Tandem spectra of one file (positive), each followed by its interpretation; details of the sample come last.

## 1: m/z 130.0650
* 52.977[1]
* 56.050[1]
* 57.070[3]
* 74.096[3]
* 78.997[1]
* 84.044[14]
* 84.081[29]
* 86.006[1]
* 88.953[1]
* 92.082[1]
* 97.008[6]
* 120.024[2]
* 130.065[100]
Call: Best ion formula, uncertain: C9H8N+. RT = 9.1 min

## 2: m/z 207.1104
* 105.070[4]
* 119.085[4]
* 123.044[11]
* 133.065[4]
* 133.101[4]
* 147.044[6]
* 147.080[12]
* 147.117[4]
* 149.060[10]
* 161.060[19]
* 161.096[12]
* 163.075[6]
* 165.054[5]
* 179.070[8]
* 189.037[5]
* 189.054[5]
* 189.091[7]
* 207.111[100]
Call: Ion formula C9H16N2NaO2+; adduct and structure open. This ion alone may not settle the call. RT = 9.0 min

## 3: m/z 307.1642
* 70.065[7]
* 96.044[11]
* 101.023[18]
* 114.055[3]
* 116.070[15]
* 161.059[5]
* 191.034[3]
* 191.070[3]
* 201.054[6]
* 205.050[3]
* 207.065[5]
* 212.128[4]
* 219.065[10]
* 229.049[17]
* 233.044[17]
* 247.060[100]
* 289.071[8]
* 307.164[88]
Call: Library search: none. No formula scored well. By mass alone: 116.070 C5H10NO2+, 101.023 C4H5O3+, 96.044 C5H6NO+, 70.065 C4H8N+. RT = 9.1 min

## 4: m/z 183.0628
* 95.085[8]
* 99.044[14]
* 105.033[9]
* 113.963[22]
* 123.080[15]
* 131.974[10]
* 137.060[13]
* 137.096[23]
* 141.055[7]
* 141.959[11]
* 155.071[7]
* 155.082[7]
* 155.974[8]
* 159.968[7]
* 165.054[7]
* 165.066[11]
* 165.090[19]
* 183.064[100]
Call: Best ion formula, uncertain: C7H12NaO4+. This ion alone may not settle the call. RT = 9.1 min

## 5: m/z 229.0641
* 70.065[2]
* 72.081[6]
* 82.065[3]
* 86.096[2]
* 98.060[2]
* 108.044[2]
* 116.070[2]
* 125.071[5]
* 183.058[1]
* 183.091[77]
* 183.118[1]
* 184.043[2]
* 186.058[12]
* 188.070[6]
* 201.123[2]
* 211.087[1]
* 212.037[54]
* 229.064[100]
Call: Ion formula C9H13N2O3S+; adduct and structure open. RT = 9.1 min

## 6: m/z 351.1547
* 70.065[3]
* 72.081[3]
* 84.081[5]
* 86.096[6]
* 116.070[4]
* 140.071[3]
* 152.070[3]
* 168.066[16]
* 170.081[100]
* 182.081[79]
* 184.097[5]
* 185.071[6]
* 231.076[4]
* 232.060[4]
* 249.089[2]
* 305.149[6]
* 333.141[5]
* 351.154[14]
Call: Best ion formula, uncertain: C17H23N2O6+. This scan alone may not settle the call. RT = 9.0 min.
Peak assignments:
84.081 C5H10N+
86.096 C5H12N+
116.070 C5H10NO2+
168.066 C8H10NO3+ loss of C9H13NO3
170.081 C8H12NO3+ loss of C9H11NO3
182.081 C9H12NO3+ loss of C8H11NO3
184.097 C9H14NO3+ loss of C8H9NO3
185.071 C11H9N2O+ loss of C6H14O5
231.076 C12H11N2O3+ loss of C5H12O3
232.060 C12H10NO4+ loss of C5H13NO2
305.149 C16H21N2O4+ loss of CH2O2
351.154 C17H23N2O6+ (precursor)

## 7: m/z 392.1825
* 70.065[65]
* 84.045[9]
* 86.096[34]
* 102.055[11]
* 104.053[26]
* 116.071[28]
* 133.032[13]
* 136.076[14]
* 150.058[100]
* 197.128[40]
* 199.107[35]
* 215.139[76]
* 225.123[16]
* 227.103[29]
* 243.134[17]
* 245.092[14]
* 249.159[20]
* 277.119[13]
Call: Tentatively Glu-Leu-Met, CSCCC(NC(=O)C(CC(C)C)NC(=O)C(N)CCC(=O)O)C(=O)O or a related isomer (C16H29N3O6S, [M+H]+). Class: Polypeptides. RT = 8.9 min.
Structure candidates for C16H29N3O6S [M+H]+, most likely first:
Glu-Leu-Met, CSCCC(NC(=O)C(CC(C)C)NC(=O)C(N)CCC(=O)O)C(=O)O, p=0.41
other, p=0.59
Peak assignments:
70.065 C4H8N+
84.045 C4H6NO+
86.096 C5H12N+
102.055 C4H8NO2+
104.053 C4H10NS+
116.071 C5H10NO2+
133.032 C5H9O2S+
136.076 C8H10NO+
150.058 C5H12NO2S+
197.128 C10H17N2O2+ loss of C6H13NO4S
199.107 C9H15N2O3+ loss of C7H15NO3S
215.139 C10H19N2O3+ loss of C6H11NO3S
225.123 C11H17N2O3+ loss of C5H13NO3S
227.103 C10H15N2O4+ loss of C6H15NO2S
243.134 C11H19N2O4+ loss of C5H11NO2S
245.092 C13H13N2O3+ loss of C3H17NO3S
277.119 C14H17N2O4+ loss of C2H13NO2S

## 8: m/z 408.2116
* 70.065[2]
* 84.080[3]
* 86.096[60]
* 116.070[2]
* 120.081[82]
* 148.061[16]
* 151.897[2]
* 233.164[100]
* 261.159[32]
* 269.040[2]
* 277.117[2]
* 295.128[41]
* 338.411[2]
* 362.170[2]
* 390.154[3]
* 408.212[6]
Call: C20H30N3O6+; most likely C20H29N3O6 as [M+H]+. No structure assigned. Class: Polypeptides. RT = 9.1 min.
Structure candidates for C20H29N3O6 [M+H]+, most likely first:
Leu-Phe-Glu, CC(C)CC(N)C(=O)NC(Cc1ccccc1)C(=O)NC(CCC(=O)O)C(=O)O, p=0.28
Ile-Phe-Glu, CCC(C)C(N)C(=O)NC(Cc1ccccc1)C(=O)NC(CCC(=O)O)C(=O)O, p=0.17
other, p=0.55
Peak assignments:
86.096 C5H12N+
120.081 C8H10N+
148.061 C5H10NO4+
233.164 C14H21N2O+ loss of C6H9NO5
261.159 C15H21N2O2+ loss of C5H9NO4
295.128 C14H19N2O5+ loss of C6H11NO
408.212 C20H30N3O6+ (precursor)

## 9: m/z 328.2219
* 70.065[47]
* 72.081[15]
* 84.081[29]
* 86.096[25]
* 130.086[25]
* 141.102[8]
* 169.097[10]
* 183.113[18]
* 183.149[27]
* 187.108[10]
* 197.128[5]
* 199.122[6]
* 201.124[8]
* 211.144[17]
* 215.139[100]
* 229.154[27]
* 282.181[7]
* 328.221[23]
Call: Tentatively CCC(C)C(NC(=O)C1CCCN1C(=O)C(N)C(C)C)C(=O)O or a related isomer (C16H29N3O4, [M+H]+). RT = 9.0 min.
Structure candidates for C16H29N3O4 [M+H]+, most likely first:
Ile-Pro-Val, CCC(C)C(N)C(=O)N1CCCC1C(=O)NC(C(=O)O)C(C)C, p=0.28
Leu-Pro-Val, CC(C)CC(N)C(=O)N1CCCC1C(=O)NC(C(=O)O)C(C)C, p=0.10
CCC(C)C(NC(=O)C1CCCN1C(=O)C(N)C(C)C)C(=O)O, p=0.03
other, p=0.59
Peak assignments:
70.065 C4H8N+
72.081 C4H10N+
84.081 C5H10N+
86.096 C5H12N+
130.086 C6H12NO2+ loss of C10H18N2O2
141.102 C7H13N2O+ loss of C9H17NO3
169.097 C8H13N2O2+ loss of C8H17NO2
183.113 C9H15N2O2+ loss of C7H15NO2
183.149 C10H19N2O+ loss of C6H11NO3
187.108 C8H15N2O3+ loss of C8H15NO
197.128 C10H17N2O2+ loss of C6H13NO2
199.122 C13H15N2+ loss of C3H15NO4
201.124 C9H17N2O3+ loss of C7H13NO
211.144 C11H19N2O2+ loss of C5H11NO2
215.139 C10H19N2O3+ loss of C6H11NO
229.154 C11H21N2O3+ loss of C5H9NO
282.181 C14H24N3O3+ loss of C2H6O
328.221 C16H30N3O4+ (precursor)

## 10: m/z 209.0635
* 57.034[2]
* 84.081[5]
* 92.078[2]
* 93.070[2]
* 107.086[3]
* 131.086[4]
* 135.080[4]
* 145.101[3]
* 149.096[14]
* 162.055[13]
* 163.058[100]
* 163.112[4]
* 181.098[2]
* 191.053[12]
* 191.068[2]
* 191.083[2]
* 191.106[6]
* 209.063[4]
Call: Ion formula C10H10NO4+; adduct and structure open. The selected precursor is its M+1 isotope peak. RT = 8.9 min

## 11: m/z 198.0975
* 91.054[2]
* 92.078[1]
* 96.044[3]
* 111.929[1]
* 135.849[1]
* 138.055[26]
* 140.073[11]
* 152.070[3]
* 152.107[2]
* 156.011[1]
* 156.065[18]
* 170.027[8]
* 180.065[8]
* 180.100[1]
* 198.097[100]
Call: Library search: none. No formula scored well. RT = 9.1 min

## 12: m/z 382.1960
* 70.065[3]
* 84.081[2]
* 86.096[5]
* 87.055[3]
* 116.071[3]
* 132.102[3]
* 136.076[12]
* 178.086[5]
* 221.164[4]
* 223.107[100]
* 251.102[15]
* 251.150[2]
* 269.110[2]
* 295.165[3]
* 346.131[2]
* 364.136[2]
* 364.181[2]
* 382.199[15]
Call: Tentatively Ser-Tyr-Ile, CCC(C)C(NC(=O)C(Cc1ccc(O)cc1)NC(=O)C(N)CO)C(=O)O or a related isomer (C18H27N3O6, [M+H]+). Class: Polypeptides. RT = 9.1 min.
Structure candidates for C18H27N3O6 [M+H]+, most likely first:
Ser-Tyr-Ile, CCC(C)C(NC(=O)C(Cc1ccc(O)cc1)NC(=O)C(N)CO)C(=O)O, p=0.17
Ser-Tyr-Leu, CC(C)CC(NC(=O)C(Cc1ccc(O)cc1)NC(=O)C(N)CO)C(=O)O, p=0.13
other, p=0.70
Peak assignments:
86.096 C5H12N+
136.076 C8H10NO+
178.086 C10H12NO2+
221.164 C13H21N2O+ loss of C5H7NO5
223.107 C11H15N2O3+ loss of C7H13NO3
251.102 C12H15N2O4+ loss of C6H13NO2
382.199 C18H28N3O6+ (precursor)

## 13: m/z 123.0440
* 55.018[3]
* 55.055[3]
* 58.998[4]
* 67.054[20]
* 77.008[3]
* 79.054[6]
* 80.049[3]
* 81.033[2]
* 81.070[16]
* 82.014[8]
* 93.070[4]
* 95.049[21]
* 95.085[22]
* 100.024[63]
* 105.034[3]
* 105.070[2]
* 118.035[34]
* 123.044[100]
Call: C7H7O2+; most likely C7H6O2 as [M+H]+. No structure assigned. RT = 9.0 min

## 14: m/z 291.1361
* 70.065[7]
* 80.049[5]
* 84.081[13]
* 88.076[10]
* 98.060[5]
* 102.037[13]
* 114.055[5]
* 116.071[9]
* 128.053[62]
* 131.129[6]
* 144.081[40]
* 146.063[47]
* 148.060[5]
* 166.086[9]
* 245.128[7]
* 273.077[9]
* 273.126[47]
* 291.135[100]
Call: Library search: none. Formula candidates: C12H23N2O4S+ (score 0.68, explains 82%). The first would be C12H22N2O4S as [M+H]+. Assuming C12H23N2O4S+: assigned ions: 273.126 C12H21N2O3S+, 166.086 C9H12NO2+, 148.060 C5H10NO4+, 146.063 C6H12NOS+, 144.081 C10H10N+, 128.053 C6H10NS+, 116.071 C5H10NO2+, 114.055 C5H8NO2+, 102.037 C4H8NS+, 98.060 C5H8NO+, 88.076 C4H10NO+, 84.081 C5H10N+, 80.049 C5H6N+, 70.065 C4H8N+. Neutral losses: H2O to 273.126. RT = 9.0 min

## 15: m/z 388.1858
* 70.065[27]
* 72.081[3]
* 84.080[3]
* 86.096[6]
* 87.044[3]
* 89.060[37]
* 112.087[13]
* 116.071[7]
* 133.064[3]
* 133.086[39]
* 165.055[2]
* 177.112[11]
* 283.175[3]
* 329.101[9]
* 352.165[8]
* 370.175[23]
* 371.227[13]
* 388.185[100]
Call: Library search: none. Formula candidates: C20H26N3O5+ (score 0.89, explains 86%). The first would be C20H25N3O5 as [M+H]+. Assuming C20H26N3O5+: peaks explained: 370.175 C20H24N3O4+, 352.165 C20H22N3O3+, 165.055 C9H9O3+, 133.064 C9H9O+, 116.071 C5H10NO2+, 112.087 C5H10N3+, 87.044 C4H7O2+, 86.096 C5H12N+, 84.080 C5H10N+, 72.081 C4H10N+, 70.065 C4H8N+. Neutral losses: H2O to 370.175, 2 H2O to 352.165. RT = 9.1 min

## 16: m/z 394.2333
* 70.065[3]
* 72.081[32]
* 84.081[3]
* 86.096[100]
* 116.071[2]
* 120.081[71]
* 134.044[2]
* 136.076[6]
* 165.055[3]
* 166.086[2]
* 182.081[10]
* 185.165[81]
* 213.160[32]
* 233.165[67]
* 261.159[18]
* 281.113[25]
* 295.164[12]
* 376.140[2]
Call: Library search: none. Formula candidates: C20H32N3O5+ (score 0.79, explains 97%). The first would be C20H31N3O5 as [M+H]+. Assuming C20H32N3O5+: fragments: 295.164 C15H23N2O4+, 281.113 C13H17N2O5+, 261.159 C15H21N2O2+, 233.165 C14H21N2O+, 213.160 C11H21N2O2+, 185.165 C10H21N2O+, 182.081 C9H12NO3+, 136.076 C8H10NO+, 120.081 C8H10N+, 86.096 C5H12N+, 72.081 C4H10N+. RT = 9.1 min

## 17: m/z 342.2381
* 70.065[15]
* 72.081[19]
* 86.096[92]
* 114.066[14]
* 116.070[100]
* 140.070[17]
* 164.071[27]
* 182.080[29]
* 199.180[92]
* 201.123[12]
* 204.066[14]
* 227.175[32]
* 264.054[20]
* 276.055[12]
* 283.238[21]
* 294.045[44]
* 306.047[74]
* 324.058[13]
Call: C17H32N3O4+; most likely C17H31N3O4 as [M+H]+. No structure assigned. RT = 9.1 min.
Structure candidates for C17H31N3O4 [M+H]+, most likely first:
Ile-Ile-Pro, CCC(C)C(N)C(=O)NC(C(=O)N1CCCC1C(=O)O)C(C)CC, p=0.19
Ile-Leu-Pro, CCC(C)C(N)C(=O)NC(CC(C)C)C(=O)N1CCCC1C(=O)O, p=0.18
Leu-Ile-Pro, CCC(C)C(NC(=O)C(N)CC(C)C)C(=O)N1CCCC1C(=O)O, p=0.18
Leu-Leu-Pro, CC(C)CC(N)C(=O)NC(CC(C)C)C(=O)N1CCCC1C(=O)O, p=0.13
other, p=0.32
Peak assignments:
70.065 C4H8N+
72.081 C4H10N+
86.096 C5H12N+
114.066 C4H8N3O+
116.070 C5H10NO2+
140.070 C7H10NO2+
164.071 C9H10NO2+ loss of C8H22N2O2
182.080 C9H12NO3+ loss of C8H20N2O
199.180 C11H23N2O+ loss of C6H9NO3
201.123 C9H17N2O3+ loss of C8H15NO
227.175 C12H23N2O2+ loss of C5H9NO2
283.238 C16H31N2O2+ loss of CHNO2

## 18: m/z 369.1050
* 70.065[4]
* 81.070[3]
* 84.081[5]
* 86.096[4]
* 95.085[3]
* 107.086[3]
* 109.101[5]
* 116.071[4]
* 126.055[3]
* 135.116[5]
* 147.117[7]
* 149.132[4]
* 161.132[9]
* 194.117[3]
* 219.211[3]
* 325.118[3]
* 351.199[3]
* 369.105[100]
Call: C17H18N2NaO6+; most likely C17H18N2O6 as [M+Na]+. No structure assigned. This ion alone may not settle the call. RT = 9.0 min.
Peak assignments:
70.065 C4H8N+
81.070 C6H9+
84.081 C5H10N+
86.096 C5H12N+
95.085 C7H11+
107.086 C8H11+
109.101 C8H13+
116.071 C5H10NO2+
126.055 C6H8NO2+
135.116 C10H15+
147.117 C11H15+
194.117 C11H16NO2+ loss of C6H2NNaO4
369.105 C17H18N2NaO6+ (precursor)

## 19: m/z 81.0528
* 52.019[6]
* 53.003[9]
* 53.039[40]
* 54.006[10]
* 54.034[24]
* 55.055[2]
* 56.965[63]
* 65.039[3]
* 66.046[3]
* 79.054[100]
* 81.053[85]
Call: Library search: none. No formula scored well. RT = 9.1 min

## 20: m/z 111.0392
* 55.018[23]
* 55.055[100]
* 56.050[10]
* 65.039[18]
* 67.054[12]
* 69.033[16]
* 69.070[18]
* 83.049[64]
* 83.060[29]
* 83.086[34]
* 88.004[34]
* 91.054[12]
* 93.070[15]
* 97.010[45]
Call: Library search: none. No formula scored well. RT = 9.0 min

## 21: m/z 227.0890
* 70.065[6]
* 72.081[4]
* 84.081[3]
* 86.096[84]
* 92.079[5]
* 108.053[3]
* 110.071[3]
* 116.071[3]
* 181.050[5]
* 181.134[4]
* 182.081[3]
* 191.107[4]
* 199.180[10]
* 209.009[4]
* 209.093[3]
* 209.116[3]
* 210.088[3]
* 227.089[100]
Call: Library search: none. No formula scored well. By mass alone: 70.065 C4H8N+. RT = 9.0 min

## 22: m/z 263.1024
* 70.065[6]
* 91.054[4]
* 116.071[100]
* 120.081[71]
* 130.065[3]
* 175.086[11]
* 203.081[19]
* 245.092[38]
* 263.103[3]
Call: Tentatively O=C(O)CC1NC(=O)C(Cc2ccccc2)NC1=O or a related isomer (C13H14N2O4, [M+H]+). Class: Carboxylic acids and derivatives. RT = 9.0 min.
Structure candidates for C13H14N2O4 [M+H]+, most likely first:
O=C(O)CC1NC(=O)C(Cc2ccccc2)NC1=O, p=0.65
6-amino-3-benzyl-1,4-oxazocane-2,5,8-trione, NC1CC(=O)OC(=O)C(Cc2ccccc2)NC1=O, p=0.06
other, p=0.29
Peak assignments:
70.065 C4H8N+ loss of C9H7NO4
116.071 C5H10NO2+ loss of C8H5NO2
120.081 C8H10N+ loss of C5H5NO4
175.086 C10H11N2O+ loss of C3H4O3
203.081 C11H11N2O2+ loss of C2H4O2
245.092 C13H13N2O3+ loss of H2O
263.103 C13H15N2O4+ (precursor)

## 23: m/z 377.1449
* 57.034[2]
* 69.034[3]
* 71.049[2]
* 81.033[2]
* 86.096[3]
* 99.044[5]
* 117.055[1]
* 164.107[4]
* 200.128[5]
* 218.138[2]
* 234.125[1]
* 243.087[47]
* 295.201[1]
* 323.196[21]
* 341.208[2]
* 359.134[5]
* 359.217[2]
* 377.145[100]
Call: Likely Riboflavin, Cc1cc2nc3c(=O)[nH]c(=O)nc-3n(CC(O)C(O)C(O)CO)c2cc1C (C17H20N4O6, [M+H]+). Class: Pteridines and derivatives. RT = 9.1 min.
Structure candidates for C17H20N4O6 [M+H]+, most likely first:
Riboflavin, Cc1cc2nc3c(=O)[nH]c(=O)nc-3n(CC(O)C(O)C(O)CO)c2cc1C, p=0.78
Cc1cc2nc(-c3nnco3)c(=O)n(CC(O)C(O)C(O)CO)c2cc1C, p=0.06
Cc1cc2nc3[nH]c(=O)n(CC(O)C(O)C(O)CO)c(=O)c3nc2cc1C, p=0.05
Cc1cccc2c1nc1c(=O)n(C)c(=O)nc-1n2CC(O)C(O)C(O)CO, p=0.04
other, p=0.07
Peak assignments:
57.034 C3H5O+
69.034 C4H5O+
86.096 C5H12N+
99.044 C5H7O2+
164.107 C10H14NO+
243.087 C12H11N4O2+ (*n1c2nc(=O)[nH]c(=O)c-2nc2cc(C)c(C)cc21)
359.134 C17H19N4O5+ loss of H2O
377.145 C17H21N4O6+ (precursor)

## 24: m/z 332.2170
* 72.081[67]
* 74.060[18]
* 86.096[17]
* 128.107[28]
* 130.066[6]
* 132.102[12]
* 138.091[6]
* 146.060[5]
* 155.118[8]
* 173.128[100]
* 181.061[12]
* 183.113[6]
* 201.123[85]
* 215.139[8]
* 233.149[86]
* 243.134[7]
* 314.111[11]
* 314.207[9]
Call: C15H30N3O5+; most likely C15H29N3O5 as [M+H]+. No structure assigned. Class: Polypeptides. RT = 9.0 min.
Structure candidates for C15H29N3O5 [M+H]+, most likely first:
Val-Thr-Leu, CC(C)CC(NC(=O)C(NC(=O)C(N)C(C)C)C(C)O)C(=O)O, p=0.16
Val-Thr-Ile, CCC(C)C(NC(=O)C(NC(=O)C(N)C(C)C)C(C)O)C(=O)O, p=0.06
other, p=0.78
Peak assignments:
72.081 C4H10N+
74.060 C3H8NO+
86.096 C5H12N+
128.107 C7H14NO+
130.066 C9H8N+
132.102 C6H14NO2+
138.091 C8H12NO+ loss of C7H18N2O4
146.060 C9H8NO+ loss of C6H22N2O4
155.118 C8H15N2O+ loss of C7H15NO4
173.128 C8H17N2O2+ loss of C7H13NO3
181.061 C8H9N2O3+ loss of C7H21NO2
183.113 C9H15N2O2+ loss of C6H15NO3
201.123 C9H17N2O3+ loss of C6H13NO2
215.139 C10H19N2O3+ loss of C5H11NO2
233.149 C10H21N2O4+ loss of C5H9NO
243.134 C11H19N2O4+ loss of C4H11NO
314.207 C15H28N3O4+ loss of H2O

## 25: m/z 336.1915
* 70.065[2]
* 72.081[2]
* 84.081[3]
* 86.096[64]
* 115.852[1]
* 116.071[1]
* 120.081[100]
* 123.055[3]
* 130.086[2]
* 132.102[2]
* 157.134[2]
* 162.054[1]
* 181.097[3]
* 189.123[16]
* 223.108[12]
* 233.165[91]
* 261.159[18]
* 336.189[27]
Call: Tentatively Leu-Phe-Gly, CC(C)CC(N)C(=O)NC(Cc1ccccc1)C(=O)NCC(=O)O or a related isomer (C17H25N3O4, [M+H]+). Class: Polypeptides. RT = 9.0 min.
Structure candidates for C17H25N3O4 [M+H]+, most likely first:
Leu-Phe-Gly, CC(C)CC(N)C(=O)NC(Cc1ccccc1)C(=O)NCC(=O)O, p=0.31
Ile-Phe-Gly, CCC(C)C(N)C(=O)NC(Cc1ccccc1)C(=O)NCC(=O)O, p=0.07
other, p=0.62
Peak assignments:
86.096 C5H12N+
120.081 C8H10N+
189.123 C8H17N2O3+ loss of C9H9NO
223.108 C11H15N2O3+ loss of C6H11NO
233.165 C14H21N2O+ loss of C3H5NO3
261.159 C15H21N2O2+ loss of C2H5NO2
336.189 C17H26N3O4+ (precursor)

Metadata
Source: Homo sapiens
This injection: method: LC-MS/MS positive, data-dependent MS2 setting IE1; material: stool; extract: wet; treatment: omnivore diet
Study: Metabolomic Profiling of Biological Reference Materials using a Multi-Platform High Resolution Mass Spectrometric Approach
